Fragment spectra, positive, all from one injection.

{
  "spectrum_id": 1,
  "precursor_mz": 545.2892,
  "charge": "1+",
  "peakList": {"95.0851": [87, "C7H11+"], "121.1008": [97, "C9H13+"], "135.1163": [86, "C10H15+"], "137.0957": [136, "C9H13O+"], "139.1114": [89, "C9H15O+"], "181.1220": [113, "C11H17O2+"], "231.2104": [147, "C17H27+"], "241.1951": [128, "C18H25+"], "249.2212": [318, "C17H29O+"], "259.2055": [149, "C18H27O+"], "277.2162": [1000, "C18H29O2+"], "287.1187": 113, "295.2267": [560, "C18H31O3+"], "398.2366": [123, "C24H34N2OS+•"]}
}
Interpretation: Tentative composition C26H45N2O8S+. tR 11.9 min.

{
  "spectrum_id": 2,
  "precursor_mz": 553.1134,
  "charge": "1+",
  "peakList": {"121.0276": [777, "C7H5O2+"], "321.0751": [196, "C19H13O5+"], "405.0964": [630, "C23H17O7+"], "418.0676": [174, "C23H14O8+•"], "433.0910": [1000, "C24H17O8+"], "463.1172": [245, "C29H19O6+ (loss of C2H2O4)"], "465.0915": 47, "476.0883": 61, "479.1115": [246, "C29H19O7+ (loss of C2H2O3)"], "492.0840": 86, "507.1062": [727, "C30H19O8+ (loss of CH2O2)"], "509.1212": [52, "C30H21O8+ (loss of CO2)"], "520.0778": [217, "C30H16O9+•"], "535.1041": 256}
}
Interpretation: C31H21O10+; most likely C31H20O10 as [M+H]+. No structure assigned. tR 12.0 min.

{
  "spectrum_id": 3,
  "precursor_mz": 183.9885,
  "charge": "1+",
  "peakList": {"108.0025": [105, "C6H4S+•"], "122.0055": [117, "C6H4NS+ (loss of CH2OS)"], "130.0394": 32, "138.9663": 36, "165.9778": [1000, "C7H4NS2+ (loss of H2O)"], "183.9890": [27, "C7H6NOS2+ (precursor)"]}
}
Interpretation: Tentatively 2-hydroxysulfanyl-1,3-benzothiazole, OSc1nc2ccccc2s1 (C7H5NOS2, [M+H]+). tR 12.0 min.
Chance of each structure for C7H5NOS2 [M+H]+: 58% 2-hydroxysulfanyl-1,3-benzothiazole, OSc1nc2ccccc2s1; 42% none of these

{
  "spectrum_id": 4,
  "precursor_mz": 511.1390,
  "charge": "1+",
  "peakList": {"255.0649": [1000, "C15H11O4+"], "257.0464": 30, "257.0796": [62, "C15H13O4+"], "267.0651": [171, "C16H11O4+"], "375.0890": 43, "385.1078": 437, "393.0990": 54, "511.1389": [256, "C30H23O8+ (precursor)"]}
}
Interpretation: Tentative composition C30H23O8+. tR 12.1 min.

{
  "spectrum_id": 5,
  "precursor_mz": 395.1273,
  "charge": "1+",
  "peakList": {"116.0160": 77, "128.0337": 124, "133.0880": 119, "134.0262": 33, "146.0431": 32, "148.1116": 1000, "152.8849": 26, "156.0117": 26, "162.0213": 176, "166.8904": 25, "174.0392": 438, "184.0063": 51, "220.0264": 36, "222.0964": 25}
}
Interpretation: Ranked ion formulas (unconfirmed): C18H23N2O6S+ (77% of fragment height). If right, neutral C18H22N2O6S, [M+H]+. If C18H23N2O6S+: main product ions: 184.0063 C7H6NO3S+, 174.0392 C6H8NO5+, 162.0213 C5H8NO3S+, 148.1116 C10H14N+, 128.0337 C5H6NO3+, 116.0160 C4H6NOS+. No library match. tR 12.1 min.

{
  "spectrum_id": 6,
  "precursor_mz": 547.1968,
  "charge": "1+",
  "peakList": {"147.0437": [1000, "C9H7O2+"], "167.0701": [119, "C9H11O3+"], "229.0851": [88, "C14H13O3+"], "231.1018": [148, "C14H15O3+"], "291.1016": 102, "323.1281": 76, "336.0983": 66, "337.1067": [122, "C20H17O5+"], "353.1024": 80, "368.1247": [245, "C21H20O6+•"], "383.1488": 377, "443.2441": 95, "461.2523": 126, "503.2609": 421}
}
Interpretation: Tentative composition C31H31O9+. tR 12.1 min.

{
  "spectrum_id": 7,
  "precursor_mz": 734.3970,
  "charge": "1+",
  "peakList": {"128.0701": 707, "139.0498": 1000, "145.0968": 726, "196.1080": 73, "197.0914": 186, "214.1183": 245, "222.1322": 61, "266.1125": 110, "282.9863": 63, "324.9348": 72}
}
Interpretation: Fragments with one fitting formula: 145.0968 C6H13N2O2+, 139.0498 C6H7N2O2+, 128.0701 C6H10NO2+. No formula scored well. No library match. tR 12.2 min.

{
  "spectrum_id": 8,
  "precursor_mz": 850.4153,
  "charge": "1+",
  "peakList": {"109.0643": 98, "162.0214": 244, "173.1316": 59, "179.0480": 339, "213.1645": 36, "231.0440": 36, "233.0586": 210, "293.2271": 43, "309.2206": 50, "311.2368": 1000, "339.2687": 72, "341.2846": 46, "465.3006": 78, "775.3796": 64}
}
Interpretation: Fragments with one fitting formula: 173.1316 C13H17+, 109.0643 C7H9O+. No formula scored well. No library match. tR 12.2 min.

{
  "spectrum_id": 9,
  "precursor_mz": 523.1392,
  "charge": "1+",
  "peakList": {"93.9377": 63, "212.9738": 69, "255.0649": [235, "C15H11O4+"], "269.0805": [1000, "C16H13O4+"], "363.8140": 61, "365.2467": 68, "383.0911": [987, "C24H15O5+"], "384.0989": [776, "C24H16O5+•"], "387.0865": 79, "398.1137": [168, "C25H18O5+•"], "403.0811": 224, "517.1989": 85, "523.1384": [894, "C31H23O8+ (precursor)"]}
}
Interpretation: Tentative composition C31H23O8+. tR 12.2 min.

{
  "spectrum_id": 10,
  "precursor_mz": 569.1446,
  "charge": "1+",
  "peakList": {"121.0278": [231, "C7H5O2+"], "255.0659": 33, "269.0814": 45, "283.0599": [1000, "C16H11O5+"], "298.1086": 23, "399.2082": 20, "431.1140": 20, "433.0912": [58, "C24H17O8+"], "449.1232": 39, "536.1075": 23, "551.1334": [140, "C32H23O9+ (loss of H2O)"]}
}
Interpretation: C32H25O10+; most likely C32H24O10 as [M+H]+. No structure assigned. tR 12.2 min.

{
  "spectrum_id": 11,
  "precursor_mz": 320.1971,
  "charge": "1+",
  "peakList": {"153.0656": [189, "C7H9N2O2+"], "218.1286": [58, "C12H16N3O+"], "219.1129": [88, "C12H15N2O2+"], "236.1391": [681, "C12H18N3O2+ (loss of C5H8O)"], "237.1233": [308, "C12H17N2O3+ (loss of C5H9N)"], "246.1236": [445, "C13H16N3O2+ (loss of C4H10O)"], "275.1747": [118, "C16H23N2O2+ (loss of CH3NO)"], "302.1863": 138, "320.1971": [1000, "C17H26N3O3+ (precursor)"]}
}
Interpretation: C17H26N3O3+; most likely C17H25N3O3 as [M+H]+. No structure assigned. tR 12.2 min.

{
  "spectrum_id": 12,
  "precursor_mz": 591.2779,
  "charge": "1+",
  "peakList": {"159.0989": 27, "271.0421": [124, "C9H12NaO8+"], "370.2697": 27, "489.7328": 29, "499.5946": 32, "505.2787": [104, "C28H41O8+ (loss of CH3NaO3)"], "520.2582": 35, "547.2872": [477, "C28H44NaO9+ (loss of CO2)"], "591.2774": [1000, "C29H44NaO11+ (precursor)"]}
}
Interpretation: C29H44NaO11+; most likely C29H44O11 as [M+Na]+. No structure assigned. tR 12.2 min.

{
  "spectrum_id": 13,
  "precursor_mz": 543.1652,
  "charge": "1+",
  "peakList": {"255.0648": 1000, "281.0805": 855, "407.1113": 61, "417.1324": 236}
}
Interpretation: Ranked ion formulas (unconfirmed): C31H27O9+ (96% of fragment height). If right, neutral C31H26O9, [M+H]+. If C31H27O9+: fragment formulas: 417.1324 C25H21O6+, 407.1113 C23H19O7+, 281.0805 C17H13O4+, 255.0648 C15H11O4+. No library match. tR 12.2 min.

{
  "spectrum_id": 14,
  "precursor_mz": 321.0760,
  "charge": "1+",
  "peakList": {"90.0234": 29, "306.0516": [136, "C18H10O5+•"], "321.0756": [1000, "C19H13O5+ (precursor)"]}
}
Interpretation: Tentative composition C19H13O5+. This scan alone may not settle the call. tR 12.3 min.

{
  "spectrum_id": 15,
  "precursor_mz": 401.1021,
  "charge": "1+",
  "peakList": {"105.0694": [121, "C8H9+"], "117.1159": 28, "119.0487": [145, "C8H7O+"], "121.0280": [1000, "C7H5O2+"], "136.8391": 32, "281.0807": [697, "C17H13O4+"], "307.0600": [65, "C18H11O5+ (loss of C6H6O)"], "327.7551": 29, "383.0950": 40, "397.7473": 37, "401.1022": [550, "C24H17O6+ (precursor)"]}
}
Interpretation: Tentative composition C24H17O6+. tR 12.4 min.

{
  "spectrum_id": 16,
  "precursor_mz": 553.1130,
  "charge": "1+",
  "peakList": {"121.0281": [126, "C7H5O2+"], "255.0650": [533, "C15H11O4+"], "267.0651": [1000, "C16H11O4+"], "269.0425": 94, "335.0551": 85, "353.0935": 58, "415.0823": 161, "433.0906": [121, "C24H17O8+"], "456.6720": 56, "535.1039": 145}
}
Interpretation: Tentative composition C31H21O10+. tR 12.4 min.

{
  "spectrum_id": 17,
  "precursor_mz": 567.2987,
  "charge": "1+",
  "peakList": {"161.1320": [49, "C12H17+"], "163.1115": [69, "C11H15O+"], "175.1479": [66, "C13H19+"], "199.1470": [107, "C15H19+"], "201.1634": [78, "C15H21+"], "203.1427": [516, "C14H19O+"], "205.1587": [209, "C14H21O+"], "219.1724": 56, "249.1473": [56, "C15H21O3+"], "293.1478": 53, "405.3167": [93, "C26H45OS+"], "422.8917": 50, "423.3263": 1000, "469.3298": [291, "C30H45O4+ (loss of H2O4S)"]}
}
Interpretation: Tentative composition C30H47O8S+. tR 12.4 min.

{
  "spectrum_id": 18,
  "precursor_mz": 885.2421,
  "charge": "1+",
  "peakList": {"138.9581": 49, "139.8755": 50, "177.0546": [120, "C10H9O3+"], "199.0365": [129, "C10H8NaO3+"], "314.3283": 54, "343.0791": [1000, "C18H15O7+"], "385.0881": [63, "C18H18NaO8+"], "597.1642": [112, "C23H33O18+"], "885.2393": [155, "C40H46NaO21+ (precursor)"]}
}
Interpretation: [M+Na]+ of C40H46O21; a weak lead is COc1cc(C=CC(=O)OCC2OC(COC(C)=O)(OC3OC(COC(C)=O)C(O)C(OC(C)=O)C3OC(C)=O)C(OC(=O)C=Cc3ccc(O)c(OC)c3)C2O)ccc1O or something close to it. Class: Carboxylic acids and derivatives. Another ion of the same compound would help confirm this. tR 12.4 min.

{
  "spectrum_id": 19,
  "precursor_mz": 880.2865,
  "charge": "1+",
  "peakList": {"109.0283": [81, "C6H5O2+"], "127.0388": [61, "C6H7O3+"], "145.0284": [82, "C9H5O2+"], "169.0496": [160, "C8H9O4+"], "177.0547": [1000, "C10H9O3+"], "285.0770": 51}
}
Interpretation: [M+NH4]+ of C40H46O21; a weak lead is COc1cc(C=CC(=O)OCC2OC(COC(C)=O)(OC3OC(COC(C)=O)C(O)C(OC(C)=O)C3OC(C)=O)C(OC(=O)C=Cc3ccc(O)c(OC)c3)C2O)ccc1O or something close to it. Class: Carboxylic acids and derivatives. tR 12.4 min.
Chance of each structure for C40H46O21 [M+NH4]+: 30% COc1cc(C=CC(=O)OCC2OC(COC(C)=O)(OC3OC(COC(C)=O)C(OC(C)=O)C(O)C3OC(C)=O)C(OC(=O)C=Cc3ccc(O)c(OC)c3)C2O)ccc1O; 19% COc1cc(C=CC(=O)OCC2OC(COC(C)=O)(OC3OC(COC(C)=O)C(O)C(OC(C)=O)C3OC(C)=O)C(OC(=O)C=Cc3ccc(O)c(OC)c3)C2O)ccc1O; 9% COc1cc(C=CC(=O)OCC2OC(COC(C)=O)(OC3OC(COC(C)=O)C(OC(C)=O)C(OC(C)=O)C3O)C(OC(=O)C=Cc3ccc(O)c(OC)c3)C2O)ccc1O; 42% none of these

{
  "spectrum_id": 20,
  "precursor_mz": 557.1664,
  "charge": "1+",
  "peakList": {"121.0280": [267, "C7H5O2+"], "145.0283": [173, "C9H5O2+"], "169.0494": [218, "C8H9O4+"], "177.0546": [1000, "C10H9O3+"], "233.0444": 30, "269.0455": 82, "285.0767": 61, "301.0723": 57, "333.0768": 52, "361.0719": 57, "387.0887": 109, "389.0673": 66, "419.1134": 50, "507.1100": 28}
}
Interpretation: C28H29O12+; most likely C28H30O13 as [M+H-H2O]+. No structure assigned. This scan alone may not settle the call. tR 12.4 min.

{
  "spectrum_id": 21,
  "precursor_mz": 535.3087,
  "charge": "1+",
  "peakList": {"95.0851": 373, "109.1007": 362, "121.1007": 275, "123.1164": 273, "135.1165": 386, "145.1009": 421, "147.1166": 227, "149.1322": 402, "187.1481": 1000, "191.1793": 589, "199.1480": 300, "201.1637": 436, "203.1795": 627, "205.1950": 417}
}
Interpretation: Fragments with one fitting formula: 149.1322 C11H17+, 147.1166 C11H15+, 145.1009 C11H13+, 135.1165 C10H15+, 123.1164 C9H15+, 121.1007 C9H13+, 109.1007 C8H13+, 95.0851 C7H11+. No formula scored well. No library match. tR 12.5 min.

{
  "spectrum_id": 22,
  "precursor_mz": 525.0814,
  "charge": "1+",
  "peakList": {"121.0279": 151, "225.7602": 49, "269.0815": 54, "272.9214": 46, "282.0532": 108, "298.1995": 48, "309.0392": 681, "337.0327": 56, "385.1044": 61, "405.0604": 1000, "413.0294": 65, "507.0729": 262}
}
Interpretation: C29H17O10+; most likely C29H16O10 as [M+H]+. No structure assigned. tR 12.5 min.

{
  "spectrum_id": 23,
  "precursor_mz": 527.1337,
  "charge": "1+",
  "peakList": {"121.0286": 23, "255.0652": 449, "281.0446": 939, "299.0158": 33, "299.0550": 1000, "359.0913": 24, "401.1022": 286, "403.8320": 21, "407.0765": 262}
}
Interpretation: C30H23O9+; most likely C30H22O9 as [M+H]+. No structure assigned. tR 12.6 min.

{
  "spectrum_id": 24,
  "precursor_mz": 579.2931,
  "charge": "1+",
  "peakList": {"81.0694": [121, "C6H9+"], "95.0853": [164, "C7H11+"], "98.9837": [242, "H4O4P+"], "109.1008": [101, "C8H13+"], "121.1012": [81, "C9H13+"], "123.1158": [70, "C9H15+"], "137.1322": [62, "C10H17+"], "155.0101": [1000, "C3H8O5P+"], "161.1310": [60, "C12H17+"], "163.1482": [64, "C12H19+"], "175.1480": [66, "C13H19+"], "245.2260": [103, "C18H29+"], "263.2371": 183, "337.2740": 334}
}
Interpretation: Tentative composition C27H48O11P+. Class: Glycerophospholipids. tR 12.6 min.

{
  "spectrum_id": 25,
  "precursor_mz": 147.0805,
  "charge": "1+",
  "peakList": {"91.0538": [871, "C7H7+ (loss of C3H4O)"], "93.0695": [63, "C7H9+ (loss of C3H2O)"], "95.0487": [83, "C6H7O+ (loss of C4H4)"], "103.0537": [130, "C8H7+ (loss of C2H4O)"], "104.0616": [133, "C8H8+•"], "115.0538": [92, "C9H7+ (loss of CH4O)"], "117.0695": [274, "C9H9+ (loss of CH2O)"], "119.0489": 24, "119.0851": [1000, "C9H11+ (loss of CO)"], "147.0798": [61, "C10H11O+ (precursor)"]}
}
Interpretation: Tentatively 2,4,6-trimethylbenzoic acid, Cc1cc(C)c(C(=O)O)c(C)c1 (C10H12O2, [M+H-H2O]+). Class: Benzene and substituted derivatives. tR 12.6 min.
Chance of each structure for C10H12O2 [M+H-H2O]+: 53% 2,4,6-trimethylbenzoic acid, Cc1cc(C)c(C(=O)O)c(C)c1; 47% none of these

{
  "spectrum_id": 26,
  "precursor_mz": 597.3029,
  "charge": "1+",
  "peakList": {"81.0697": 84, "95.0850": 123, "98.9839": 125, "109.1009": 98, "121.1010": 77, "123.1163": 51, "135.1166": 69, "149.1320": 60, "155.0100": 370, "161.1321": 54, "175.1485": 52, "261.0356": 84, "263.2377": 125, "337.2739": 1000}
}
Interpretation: The ion is C27H50O12P+. tR 12.6 min.

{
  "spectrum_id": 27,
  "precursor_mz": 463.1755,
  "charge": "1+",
  "peakList": {"293.0803": [78, "C18H13O4+"], "417.1680": [136, "C26H25O5+ (loss of CH2O2)"], "435.1799": [95, "C26H27O6+ (loss of CO)"], "445.1650": 187, "463.1751": [1000, "C27H27O7+ (precursor)"]}
}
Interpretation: Tentative composition C27H27O7+. tR 12.6 min.

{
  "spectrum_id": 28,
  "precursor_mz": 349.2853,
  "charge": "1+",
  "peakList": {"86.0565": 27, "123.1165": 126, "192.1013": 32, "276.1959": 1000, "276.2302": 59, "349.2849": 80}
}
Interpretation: C21H37N2O2+; most likely C21H36N2O2 as [M+H]+. No structure assigned. tR 12.6 min.

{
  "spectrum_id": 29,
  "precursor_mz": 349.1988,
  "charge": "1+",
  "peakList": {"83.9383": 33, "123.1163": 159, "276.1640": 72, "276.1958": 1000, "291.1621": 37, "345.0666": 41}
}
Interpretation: The ion is C18H30NaO5+. Another ion of the same compound would help confirm this. tR 12.7 min.

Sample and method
Organism or sample type: Sorghum bicolor
Mass spectrometer: Orbitrap Fusion
Preparation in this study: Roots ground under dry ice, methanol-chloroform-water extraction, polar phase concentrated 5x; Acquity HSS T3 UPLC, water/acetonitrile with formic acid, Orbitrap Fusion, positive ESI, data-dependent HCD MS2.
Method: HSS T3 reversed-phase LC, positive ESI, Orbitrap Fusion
Strain: accession PI56
Material: root
Title: Sorghum Root Metabolomics
